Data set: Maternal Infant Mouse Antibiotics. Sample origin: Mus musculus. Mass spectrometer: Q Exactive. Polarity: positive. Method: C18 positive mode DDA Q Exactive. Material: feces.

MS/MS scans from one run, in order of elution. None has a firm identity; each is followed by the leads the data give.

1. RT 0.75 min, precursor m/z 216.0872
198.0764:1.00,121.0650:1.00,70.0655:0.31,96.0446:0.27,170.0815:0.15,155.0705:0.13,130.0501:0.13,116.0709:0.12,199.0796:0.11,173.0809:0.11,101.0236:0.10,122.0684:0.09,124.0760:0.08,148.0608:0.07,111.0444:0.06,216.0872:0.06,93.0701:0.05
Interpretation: [M+H]+ of C9H13NO5, probably Succinyl-L-proline, O=C(O)CCC(=O)N1CCCC1C(=O)O. Likely class: Carboxylic acids and derivatives.
Ranked candidates for C9H13NO5 [M+H]+: Succinyl-L-proline, O=C(O)CCC(=O)N1CCCC1C(=O)O 85%; not listed 15%
Fragment ions: 70.0655 C4H8N+ pyrrolinium (proline/pyrrolidine immonium); 93.0701 C7H9+; 96.0446 C5H6NO+; 101.0236 C4H5O3+; 111.0444 C6H7O2+; 116.0709 C5H10NO2+; 121.0650 C8H9O+; 124.0760 C7H10NO+; 130.0501 C5H8NO3+; 148.0608 C5H10NO4+; 155.0705 C8H11O3+; 170.0815 C8H12NO3+; 173.0809 C8H13O4+; 198.0764 C9H12NO4+; 216.0872 C9H14NO5+ (precursor)

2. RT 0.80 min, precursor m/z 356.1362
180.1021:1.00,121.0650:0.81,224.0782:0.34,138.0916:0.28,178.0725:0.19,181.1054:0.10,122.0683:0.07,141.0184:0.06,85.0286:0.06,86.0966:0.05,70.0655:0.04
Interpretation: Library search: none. No formula scored well. Small ions: 141.0184 C6H5O4+, 138.0916 C8H12NO+, 121.0650 C8H9O+, 85.0286 C4H5O2+.

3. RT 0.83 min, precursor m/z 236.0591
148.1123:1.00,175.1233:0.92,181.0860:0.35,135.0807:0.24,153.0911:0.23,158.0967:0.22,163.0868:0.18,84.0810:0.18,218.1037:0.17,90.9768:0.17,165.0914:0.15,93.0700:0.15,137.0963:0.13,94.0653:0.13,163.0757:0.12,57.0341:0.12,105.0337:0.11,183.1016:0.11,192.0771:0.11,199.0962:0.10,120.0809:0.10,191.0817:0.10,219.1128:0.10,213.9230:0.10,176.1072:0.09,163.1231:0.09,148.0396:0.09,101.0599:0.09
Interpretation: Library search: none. No formula scored well. Small ions: 120.0809 C8H10N+, 101.0599 C5H9O2+, 94.0653 C6H8N+, 93.0700 C7H9+, 84.0810 C5H10N+, 57.0341 C3H5O+. Possible markers: 84.0810 (lysine or pipecolate immonium).
